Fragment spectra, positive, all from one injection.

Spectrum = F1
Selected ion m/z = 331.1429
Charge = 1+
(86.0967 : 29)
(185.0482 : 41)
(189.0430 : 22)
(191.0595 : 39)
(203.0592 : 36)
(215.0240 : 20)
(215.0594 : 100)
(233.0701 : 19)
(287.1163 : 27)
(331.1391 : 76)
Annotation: Low-mass fragments fit 86.0967 C5H12N+. Often a marker: 86.0967 (leucine or isoleucine immonium); isomers are possible. Retention 38 s.

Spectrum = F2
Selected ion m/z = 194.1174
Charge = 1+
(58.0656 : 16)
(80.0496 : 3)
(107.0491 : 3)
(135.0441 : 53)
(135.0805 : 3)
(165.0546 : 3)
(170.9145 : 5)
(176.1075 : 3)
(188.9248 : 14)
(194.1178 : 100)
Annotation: [M]+ of C11H16NO2; a weak lead is (4-carboxyphenyl)methyl-trimethylazanium, C[N+](C)(C)Cc1ccc(C(=O)O)cc1 or something close to it. Confidence 0.51. Retention 38 s.
Candidates for C11H16NO2 [M]+, with the chance of each: 0.49 (4-carboxyphenyl)methyl-trimethylazanium, C[N+](C)(C)Cc1ccc(C(=O)O)cc1 | 0.03 (3-carboxyphenyl)methyl-trimethylazanium, C[N+](C)(C)Cc1cccc(C(=O)O)c1 | 0.48 other
Peak assignments: m/z 58.0656 C3H8N+ | m/z 80.0496 C5H6N+ | m/z 107.0491 C7H7O+ (loss of C4H9NO) | m/z 135.0441 C8H7O2+ (loss of C3H9N) | m/z 135.0805 C9H11O+ (loss of C2H5NO) | m/z 176.1075 C11H14NO+ (loss of H2O) | m/z 194.1178 precursor

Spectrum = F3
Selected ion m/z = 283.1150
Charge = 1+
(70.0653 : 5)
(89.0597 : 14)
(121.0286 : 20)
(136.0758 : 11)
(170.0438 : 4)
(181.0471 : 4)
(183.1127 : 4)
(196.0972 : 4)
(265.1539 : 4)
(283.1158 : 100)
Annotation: Low-mass fragments fit 136.0758 C8H10NO+, 89.0597 C4H9O2+, 70.0653 C4H8N+. Often a marker: 136.0758 (tyrosine immonium), 89.0597 (polyethylene glycol unit), 70.0653 (proline immonium); isomers are possible. Retention 38 s.

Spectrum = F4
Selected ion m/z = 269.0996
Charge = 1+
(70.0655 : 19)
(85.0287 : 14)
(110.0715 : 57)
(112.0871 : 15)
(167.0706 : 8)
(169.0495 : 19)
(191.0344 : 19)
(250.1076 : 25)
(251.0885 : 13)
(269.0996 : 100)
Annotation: Precursor loses H2O to 251.0885. Low-mass fragments fit 112.0871 C5H10N3+, 110.0715 C5H8N3+, 85.0287 C4H5O2+, 70.0655 C4H8N+. Often a marker: 110.0715 (histidine immonium), 70.0655 (proline immonium); isomers are possible. Retention 39 s.

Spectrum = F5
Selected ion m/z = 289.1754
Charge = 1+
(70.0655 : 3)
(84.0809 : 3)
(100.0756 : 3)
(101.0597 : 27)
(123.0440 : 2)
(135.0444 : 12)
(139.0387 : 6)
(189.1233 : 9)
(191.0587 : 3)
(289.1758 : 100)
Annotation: Tentative composition C13H25N2O5+. Confidence 0.51. Retention 40 s.
Peak assignments: m/z 70.0655 C4H8N+ | m/z 84.0809 C5H10N+ | m/z 100.0756 C5H10NO+ | m/z 101.0597 C5H9O2+ | m/z 123.0440 C7H7O2+ | m/z 135.0444 C8H7O2+ | m/z 139.0387 C7H7O3+ | m/z 189.1233 C8H17N2O3+ | m/z 289.1758 precursor

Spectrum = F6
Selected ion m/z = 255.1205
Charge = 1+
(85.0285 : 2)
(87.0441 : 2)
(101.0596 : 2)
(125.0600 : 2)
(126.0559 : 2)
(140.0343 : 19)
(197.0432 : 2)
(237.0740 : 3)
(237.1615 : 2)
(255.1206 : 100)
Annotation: Low-mass fragments fit 101.0596 C5H9O2+, 87.0441 C4H7O2+, 85.0285 C4H5O2+. Retention 40 s.

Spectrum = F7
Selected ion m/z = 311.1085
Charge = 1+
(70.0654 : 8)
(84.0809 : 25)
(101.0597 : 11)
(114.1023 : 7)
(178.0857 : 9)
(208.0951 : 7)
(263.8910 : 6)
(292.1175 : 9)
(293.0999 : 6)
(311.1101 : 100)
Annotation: Low-mass fragments fit 114.1023 C5H12N3+, 101.0597 C5H9O2+, 84.0809 C5H10N+, 70.0654 C4H8N+. Often a marker: 84.0809 (lysine or pipecolate immonium), 70.0654 (proline immonium); isomers are possible. Retention 41 s.

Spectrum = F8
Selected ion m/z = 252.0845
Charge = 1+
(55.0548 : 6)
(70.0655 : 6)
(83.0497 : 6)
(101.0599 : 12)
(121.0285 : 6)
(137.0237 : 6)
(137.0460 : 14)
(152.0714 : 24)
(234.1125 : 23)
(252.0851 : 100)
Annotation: Tentative composition C10H15NNaO5+. Another ion of the same compound would help confirm this. Confidence 0.81. Retention 41 s.
Peak assignments: m/z 55.0548 C4H7+ | m/z 70.0655 C4H8N+ | m/z 83.0497 C5H7O+ | m/z 101.0599 C5H9O2+ | m/z 121.0285 C7H5O2+ | m/z 137.0237 C7H5O3+ | m/z 152.0714 C8H10NO2+ | m/z 252.0851 precursor

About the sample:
Organism: Homo sapiens
MS platform: Q Exactive
Method: C18 RP-UHPLC Q Exactive positive
Swab type: S2
Material: feces
Extract: 100% water
Data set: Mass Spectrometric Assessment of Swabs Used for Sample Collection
